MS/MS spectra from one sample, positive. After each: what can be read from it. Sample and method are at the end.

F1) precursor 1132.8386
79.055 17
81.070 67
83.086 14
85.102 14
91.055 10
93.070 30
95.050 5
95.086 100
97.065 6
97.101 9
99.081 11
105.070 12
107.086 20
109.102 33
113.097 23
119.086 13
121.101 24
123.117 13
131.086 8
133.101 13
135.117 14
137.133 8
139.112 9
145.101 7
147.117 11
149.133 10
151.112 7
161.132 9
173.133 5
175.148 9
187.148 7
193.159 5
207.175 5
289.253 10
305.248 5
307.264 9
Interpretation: Small ions: 173.133 C13H17+, 161.132 C12H17+, 151.112 C10H15O+, 149.133 C11H17+, 147.117 C11H15+, 145.101 C11H13+, 139.112 C9H15O+, 137.133 C10H17+, 133.101 C10H13+, 131.086 C10H11+, 119.086 C9H11+, 113.097 C7H13O+, 109.102 C8H13+, 107.086 C8H11+, 105.070 C8H9+, 99.081 C6H11O+, 97.101 C7H13+, 97.065 C6H9O+, 95.086 C7H11+, 95.050 C6H7O+, 93.070 C7H9+, 91.055 C7H7+, 85.102 C6H13+, 83.086 C6H11+, 81.070 C6H9+, 79.055 C6H7+. Eluted at 537 s.

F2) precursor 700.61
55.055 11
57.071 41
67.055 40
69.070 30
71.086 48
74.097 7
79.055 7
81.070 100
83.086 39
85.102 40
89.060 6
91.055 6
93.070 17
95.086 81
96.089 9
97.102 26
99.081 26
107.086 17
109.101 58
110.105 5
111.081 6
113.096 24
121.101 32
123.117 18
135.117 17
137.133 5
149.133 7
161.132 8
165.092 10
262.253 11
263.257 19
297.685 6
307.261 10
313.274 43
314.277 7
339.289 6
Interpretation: Small ions: 165.092 C10H13O2+, 161.132 C12H17+, 149.133 C11H17+, 137.133 C10H17+, 113.096 C7H13O+, 111.081 C7H11O+, 109.101 C8H13+, 107.086 C8H11+, 99.081 C6H11O+, 97.102 C7H13+, 95.086 C7H11+, 93.070 C7H9+, 91.055 C7H7+, 89.060 C4H9O2+, 85.102 C6H13+, 83.086 C6H11+, 81.070 C6H9+, 79.055 C6H7+, 74.097 C4H12N+, 71.086 C5H11+, 69.070 C5H9+, 67.055 C5H7+. Eluted at 548 s.

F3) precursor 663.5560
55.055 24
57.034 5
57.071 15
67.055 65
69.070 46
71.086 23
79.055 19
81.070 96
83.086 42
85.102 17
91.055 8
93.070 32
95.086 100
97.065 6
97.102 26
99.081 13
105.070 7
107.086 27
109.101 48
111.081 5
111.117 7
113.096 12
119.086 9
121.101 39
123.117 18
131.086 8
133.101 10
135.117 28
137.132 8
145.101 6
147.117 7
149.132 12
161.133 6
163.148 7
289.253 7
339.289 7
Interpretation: Small ions: 163.148 C12H19+, 161.133 C12H17+, 149.132 C11H17+, 147.117 C11H15+, 137.132 C10H17+, 133.101 C10H13+, 131.086 C10H11+, 119.086 C9H11+, 113.096 C7H13O+, 111.117 C8H15+, 111.081 C7H11O+, 109.101 C8H13+, 107.086 C8H11+, 105.070 C8H9+, 99.081 C6H11O+, 97.102 C7H13+, 97.065 C6H9O+, 95.086 C7H11+, 93.070 C7H9+, 91.055 C7H7+, 85.102 C6H13+, 83.086 C6H11+, 81.070 C6H9+, 79.055 C6H7+, 71.086 C5H11+, 69.070 C5H9+, 67.055 C5H7+. Eluted at 547 s.

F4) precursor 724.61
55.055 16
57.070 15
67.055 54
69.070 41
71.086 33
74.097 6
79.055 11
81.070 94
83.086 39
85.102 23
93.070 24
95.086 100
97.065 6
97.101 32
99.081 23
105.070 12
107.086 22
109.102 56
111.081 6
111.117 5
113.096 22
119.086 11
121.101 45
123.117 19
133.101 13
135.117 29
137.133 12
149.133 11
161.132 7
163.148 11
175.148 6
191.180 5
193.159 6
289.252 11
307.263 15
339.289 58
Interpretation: Small ions: 161.132 C12H17+, 149.133 C11H17+, 137.133 C10H17+, 133.101 C10H13+, 119.086 C9H11+, 113.096 C7H13O+, 111.117 C8H15+, 111.081 C7H11O+, 109.102 C8H13+, 107.086 C8H11+, 105.070 C8H9+, 99.081 C6H11O+, 97.101 C7H13+, 97.065 C6H9O+, 95.086 C7H11+, 93.070 C7H9+, 85.102 C6H13+, 83.086 C6H11+, 81.070 C6H9+, 79.055 C6H7+, 74.097 C4H12N+, 71.086 C5H11+, 69.070 C5H9+, 67.055 C5H7+, 57.070 C4H9+, 55.055 C4H7+. Eluted at 547 s.

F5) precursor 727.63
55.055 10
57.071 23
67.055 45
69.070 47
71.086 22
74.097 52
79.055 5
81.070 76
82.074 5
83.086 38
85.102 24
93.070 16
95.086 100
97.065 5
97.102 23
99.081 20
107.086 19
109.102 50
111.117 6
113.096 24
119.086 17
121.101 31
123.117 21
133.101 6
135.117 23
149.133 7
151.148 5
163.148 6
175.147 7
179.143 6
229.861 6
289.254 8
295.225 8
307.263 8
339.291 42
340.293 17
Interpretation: Small ions: 151.148 C11H19+, 149.133 C11H17+, 133.101 C10H13+, 119.086 C9H11+, 113.096 C7H13O+, 111.117 C8H15+, 109.102 C8H13+, 107.086 C8H11+, 99.081 C6H11O+, 97.102 C7H13+, 97.065 C6H9O+, 95.086 C7H11+, 93.070 C7H9+, 85.102 C6H13+, 83.086 C6H11+, 81.070 C6H9+, 79.055 C6H7+, 74.097 C4H12N+, 71.086 C5H11+, 69.070 C5H9+, 67.055 C5H7+, 57.071 C4H9+. Eluted at 547 s.

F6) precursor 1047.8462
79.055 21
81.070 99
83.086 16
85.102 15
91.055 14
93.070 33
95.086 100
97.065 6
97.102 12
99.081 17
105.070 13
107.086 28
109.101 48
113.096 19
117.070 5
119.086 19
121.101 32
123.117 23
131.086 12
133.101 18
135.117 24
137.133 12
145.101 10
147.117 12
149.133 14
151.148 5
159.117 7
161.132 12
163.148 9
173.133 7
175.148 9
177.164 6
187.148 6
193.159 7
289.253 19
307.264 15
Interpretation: Small ions: 173.133 C13H17+, 163.148 C12H19+, 161.132 C12H17+, 159.117 C12H15+, 151.148 C11H19+, 149.133 C11H17+, 147.117 C11H15+, 145.101 C11H13+, 137.133 C10H17+, 133.101 C10H13+, 131.086 C10H11+, 119.086 C9H11+, 117.070 C9H9+, 113.096 C7H13O+, 109.101 C8H13+, 107.086 C8H11+, 105.070 C8H9+, 99.081 C6H11O+, 97.102 C7H13+, 97.065 C6H9O+, 95.086 C7H11+, 93.070 C7H9+, 91.055 C7H7+, 85.102 C6H13+, 83.086 C6H11+, 81.070 C6H9+, 79.055 C6H7+. Eluted at 543 s.

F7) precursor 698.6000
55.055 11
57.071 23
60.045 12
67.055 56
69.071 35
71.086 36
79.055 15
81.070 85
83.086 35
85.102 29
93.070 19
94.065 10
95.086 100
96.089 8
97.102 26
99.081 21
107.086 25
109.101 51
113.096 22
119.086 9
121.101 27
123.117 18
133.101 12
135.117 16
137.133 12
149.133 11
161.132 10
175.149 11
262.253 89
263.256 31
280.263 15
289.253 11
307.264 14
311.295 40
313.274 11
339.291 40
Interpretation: Small ions: 161.132 C12H17+, 149.133 C11H17+, 137.133 C10H17+, 133.101 C10H13+, 119.086 C9H11+, 113.096 C7H13O+, 109.101 C8H13+, 107.086 C8H11+, 97.102 C7H13+, 95.086 C7H11+, 94.065 C6H8N+, 93.070 C7H9+, 85.102 C6H13+, 83.086 C6H11+, 81.070 C6H9+, 79.055 C6H7+, 71.086 C5H11+, 67.055 C5H7+. Eluted at 548 s.

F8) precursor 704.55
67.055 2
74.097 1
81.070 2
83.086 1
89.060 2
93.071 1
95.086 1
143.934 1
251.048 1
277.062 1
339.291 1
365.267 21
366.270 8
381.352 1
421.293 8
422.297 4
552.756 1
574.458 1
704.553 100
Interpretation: Small ions: 95.086 C7H11+, 89.060 C4H9O2+, 81.070 C6H9+, 74.097 C4H12N+. Eluted at 548 s.

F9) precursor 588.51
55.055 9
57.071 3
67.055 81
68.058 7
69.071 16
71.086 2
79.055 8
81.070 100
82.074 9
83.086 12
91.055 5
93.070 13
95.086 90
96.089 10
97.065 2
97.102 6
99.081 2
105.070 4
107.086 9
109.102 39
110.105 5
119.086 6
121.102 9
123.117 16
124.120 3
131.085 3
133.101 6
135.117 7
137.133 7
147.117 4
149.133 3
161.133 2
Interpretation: Small ions: 137.133 C10H17+, 133.101 C10H13+, 119.086 C9H11+, 109.102 C8H13+, 107.086 C8H11+, 97.102 C7H13+, 95.086 C7H11+, 93.070 C7H9+, 83.086 C6H11+, 81.070 C6H9+, 79.055 C6H7+, 69.071 C5H9+. Eluted at 540 s.

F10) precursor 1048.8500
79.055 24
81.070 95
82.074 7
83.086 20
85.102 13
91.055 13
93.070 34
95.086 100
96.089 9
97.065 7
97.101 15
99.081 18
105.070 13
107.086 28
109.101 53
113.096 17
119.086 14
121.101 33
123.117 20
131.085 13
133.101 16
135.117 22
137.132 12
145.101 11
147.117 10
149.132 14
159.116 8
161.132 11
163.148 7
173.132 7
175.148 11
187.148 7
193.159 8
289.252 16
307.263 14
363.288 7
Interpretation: Small ions: 173.132 C13H17+, 149.132 C11H17+, 147.117 C11H15+, 145.101 C11H13+, 137.132 C10H17+, 133.101 C10H13+, 131.085 C10H11+, 119.086 C9H11+, 113.096 C7H13O+, 109.101 C8H13+, 107.086 C8H11+, 105.070 C8H9+, 99.081 C6H11O+, 97.101 C7H13+, 97.065 C6H9O+, 95.086 C7H11+, 93.070 C7H9+, 91.055 C7H7+, 85.102 C6H13+, 83.086 C6H11+, 81.070 C6H9+, 79.055 C6H7+. Eluted at 545 s.

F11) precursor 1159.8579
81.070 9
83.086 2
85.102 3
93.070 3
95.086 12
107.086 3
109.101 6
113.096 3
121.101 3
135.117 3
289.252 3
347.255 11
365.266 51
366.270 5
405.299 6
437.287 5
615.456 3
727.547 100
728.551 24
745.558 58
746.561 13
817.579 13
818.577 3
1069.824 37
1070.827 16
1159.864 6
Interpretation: Small ions: 109.101 C8H13+, 95.086 C7H11+, 81.070 C6H9+. Eluted at 544 s.

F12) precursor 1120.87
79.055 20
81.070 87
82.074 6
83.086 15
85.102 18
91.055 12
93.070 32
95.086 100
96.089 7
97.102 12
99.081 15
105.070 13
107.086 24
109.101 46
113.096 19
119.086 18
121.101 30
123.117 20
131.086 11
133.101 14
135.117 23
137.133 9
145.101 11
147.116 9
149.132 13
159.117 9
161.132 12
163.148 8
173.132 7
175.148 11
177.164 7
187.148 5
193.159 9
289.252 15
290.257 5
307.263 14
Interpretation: Small ions: 173.132 C13H17+, 163.148 C12H19+, 161.132 C12H17+, 159.117 C12H15+, 149.132 C11H17+, 145.101 C11H13+, 137.133 C10H17+, 133.101 C10H13+, 131.086 C10H11+, 119.086 C9H11+, 113.096 C7H13O+, 109.101 C8H13+, 107.086 C8H11+, 105.070 C8H9+, 99.081 C6H11O+, 97.102 C7H13+, 95.086 C7H11+, 93.070 C7H9+, 91.055 C7H7+, 85.102 C6H13+, 83.086 C6H11+, 81.070 C6H9+, 79.055 C6H7+. Eluted at 544 s.

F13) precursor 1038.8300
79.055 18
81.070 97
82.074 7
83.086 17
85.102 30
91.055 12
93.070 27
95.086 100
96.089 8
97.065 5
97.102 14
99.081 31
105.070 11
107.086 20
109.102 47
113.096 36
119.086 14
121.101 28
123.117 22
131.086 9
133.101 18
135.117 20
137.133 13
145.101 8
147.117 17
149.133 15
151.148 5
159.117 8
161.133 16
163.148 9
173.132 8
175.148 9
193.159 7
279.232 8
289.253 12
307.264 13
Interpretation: Small ions: 173.132 C13H17+, 163.148 C12H19+, 161.133 C12H17+, 159.117 C12H15+, 151.148 C11H19+, 149.133 C11H17+, 147.117 C11H15+, 145.101 C11H13+, 137.133 C10H17+, 133.101 C10H13+, 131.086 C10H11+, 119.086 C9H11+, 113.096 C7H13O+, 109.102 C8H13+, 107.086 C8H11+, 105.070 C8H9+, 99.081 C6H11O+, 97.102 C7H13+, 97.065 C6H9O+, 95.086 C7H11+, 93.070 C7H9+, 91.055 C7H7+, 85.102 C6H13+, 83.086 C6H11+, 81.070 C6H9+, 79.055 C6H7+. Eluted at 536 s.

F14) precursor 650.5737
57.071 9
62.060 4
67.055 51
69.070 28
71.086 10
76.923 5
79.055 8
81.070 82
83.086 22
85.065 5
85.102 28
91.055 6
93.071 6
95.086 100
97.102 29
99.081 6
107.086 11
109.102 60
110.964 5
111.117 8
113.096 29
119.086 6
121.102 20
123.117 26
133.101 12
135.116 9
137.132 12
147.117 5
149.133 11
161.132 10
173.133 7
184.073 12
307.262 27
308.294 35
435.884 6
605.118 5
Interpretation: Small ions: 173.133 C13H17+, 149.133 C11H17+, 147.117 C11H15+, 137.132 C10H17+, 133.101 C10H13+, 119.086 C9H11+, 113.096 C7H13O+, 111.117 C8H15+, 109.102 C8H13+, 107.086 C8H11+, 99.081 C6H11O+, 97.102 C7H13+, 95.086 C7H11+, 93.071 C7H9+, 91.055 C7H7+, 85.102 C6H13+, 83.086 C6H11+, 81.070 C6H9+, 79.055 C6H7+, 71.086 C5H11+, 69.070 C5H9+. Eluted at 540 s.

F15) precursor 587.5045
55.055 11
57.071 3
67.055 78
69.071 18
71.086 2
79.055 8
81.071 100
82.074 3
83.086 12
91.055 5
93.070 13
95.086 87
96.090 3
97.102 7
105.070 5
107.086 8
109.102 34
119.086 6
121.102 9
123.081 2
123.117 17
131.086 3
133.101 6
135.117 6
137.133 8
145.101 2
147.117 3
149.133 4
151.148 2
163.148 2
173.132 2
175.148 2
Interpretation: Small ions: 137.133 C10H17+, 133.101 C10H13+, 119.086 C9H11+, 109.102 C8H13+, 107.086 C8H11+, 97.102 C7H13+, 95.086 C7H11+, 93.070 C7H9+, 91.055 C7H7+, 83.086 C6H11+, 81.071 C6H9+, 79.055 C6H7+. Eluted at 539 s.

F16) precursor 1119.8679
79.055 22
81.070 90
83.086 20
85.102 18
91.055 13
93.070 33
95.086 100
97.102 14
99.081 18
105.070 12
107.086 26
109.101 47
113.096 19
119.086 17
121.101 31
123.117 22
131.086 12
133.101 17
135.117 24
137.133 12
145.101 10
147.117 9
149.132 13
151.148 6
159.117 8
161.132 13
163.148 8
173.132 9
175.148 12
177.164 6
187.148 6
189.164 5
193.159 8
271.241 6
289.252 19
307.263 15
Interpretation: Small ions: 173.132 C13H17+, 161.132 C12H17+, 159.117 C12H15+, 151.148 C11H19+, 149.132 C11H17+, 147.117 C11H15+, 145.101 C11H13+, 137.133 C10H17+, 133.101 C10H13+, 131.086 C10H11+, 119.086 C9H11+, 113.096 C7H13O+, 109.101 C8H13+, 107.086 C8H11+, 105.070 C8H9+, 99.081 C6H11O+, 97.102 C7H13+, 95.086 C7H11+, 93.070 C7H9+, 91.055 C7H7+, 85.102 C6H13+, 83.086 C6H11+, 81.070 C6H9+, 79.055 C6H7+. Eluted at 541 s.

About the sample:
Source: Euphorbiaceae
Mass spectrometer: Q-Exactive Plus
Preparation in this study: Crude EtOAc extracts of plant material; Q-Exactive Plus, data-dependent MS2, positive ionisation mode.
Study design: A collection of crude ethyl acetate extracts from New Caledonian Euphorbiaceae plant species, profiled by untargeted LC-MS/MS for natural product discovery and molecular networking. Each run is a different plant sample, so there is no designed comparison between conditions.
Extract: ethyl acetate
Method: Q-Exactive Plus, ddMS2, positive mode
Setting: New Caledonia
Material: plant crude extract
Data set: New Caledonian Euphorbiaceae part1
